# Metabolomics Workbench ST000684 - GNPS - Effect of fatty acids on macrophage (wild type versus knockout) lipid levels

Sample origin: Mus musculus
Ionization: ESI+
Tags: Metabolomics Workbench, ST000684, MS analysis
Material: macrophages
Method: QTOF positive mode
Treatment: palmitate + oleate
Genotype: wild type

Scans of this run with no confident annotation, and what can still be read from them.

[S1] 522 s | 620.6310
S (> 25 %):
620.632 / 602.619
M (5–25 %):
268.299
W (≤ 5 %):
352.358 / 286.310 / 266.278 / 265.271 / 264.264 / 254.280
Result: Losses from the precursor: H2O to 602.619. Best ion formula, uncertain: C41H82NO2+. This scan alone may not settle the call.
Possible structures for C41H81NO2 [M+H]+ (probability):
CCCCCCCCCCCCCC=CC(O)C(C)NC(=O)CCCCCCCCCCCCCCCCCCCCCC (in silico): 0.17
not listed: 0.83

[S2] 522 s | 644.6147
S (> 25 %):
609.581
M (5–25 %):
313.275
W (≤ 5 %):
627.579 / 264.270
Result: Tentative formulas, best first: C39H82NO5+ (score 0.65, explains 48%). Under C39H82NO5+: assigned ions: 609.581 C39H77O4+, 313.275 C19H37O3+. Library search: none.

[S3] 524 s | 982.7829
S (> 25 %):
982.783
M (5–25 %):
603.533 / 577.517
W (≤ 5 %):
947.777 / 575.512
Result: Fragments: 603.533 C39H71O4+, 577.517 C37H69O4+. Best ion formula, uncertain: C57H109NO9P+.
Possible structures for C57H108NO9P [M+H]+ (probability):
CCCCCCCCC=CCCCCCCCC(=O)OCC(COP(=O)(O)OCCNC(=O)CCCCCCCCCCCCCCC)OC(=O)CCCCCCCC=CCCCCCCCC: 0.30
CCCCCCC=CCCCCCCCC(=O)OCC(COP(=O)(O)OCCNC(=O)CCCCCCCCCCCCCCC)OC(=O)CCCCCCCC=CCCCCCCCCCC: 0.11
not listed: 0.59

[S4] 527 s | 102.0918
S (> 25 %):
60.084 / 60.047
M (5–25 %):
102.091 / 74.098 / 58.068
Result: Best ion formula, uncertain: C5H12NO+.

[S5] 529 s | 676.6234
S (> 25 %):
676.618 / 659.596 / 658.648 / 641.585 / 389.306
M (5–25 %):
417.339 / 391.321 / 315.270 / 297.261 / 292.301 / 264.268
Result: Losses from the precursor: NH3 to 659.596, H2O + NH3 to 641.585. Formula: undetermined. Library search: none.

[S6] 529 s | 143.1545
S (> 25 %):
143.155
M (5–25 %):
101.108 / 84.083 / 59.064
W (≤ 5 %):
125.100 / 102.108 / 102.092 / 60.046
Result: Losses from the precursor: C3H6 to 101.108. Likely formula C8H18N2 ([M+H]+, ion C8H19N2+).

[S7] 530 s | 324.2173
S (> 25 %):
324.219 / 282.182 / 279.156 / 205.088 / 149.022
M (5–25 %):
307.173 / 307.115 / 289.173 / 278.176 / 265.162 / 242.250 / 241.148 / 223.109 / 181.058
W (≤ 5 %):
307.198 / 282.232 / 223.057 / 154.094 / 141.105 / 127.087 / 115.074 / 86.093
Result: Best ion formula, uncertain: C18H30NO4+. This scan alone may not settle the call.

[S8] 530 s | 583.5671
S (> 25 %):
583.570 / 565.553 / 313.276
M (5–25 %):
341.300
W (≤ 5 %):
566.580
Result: Losses from the precursor: H2O to 565.553. Best ion formula, uncertain: C37H75O4+. This ion alone may not settle the call.
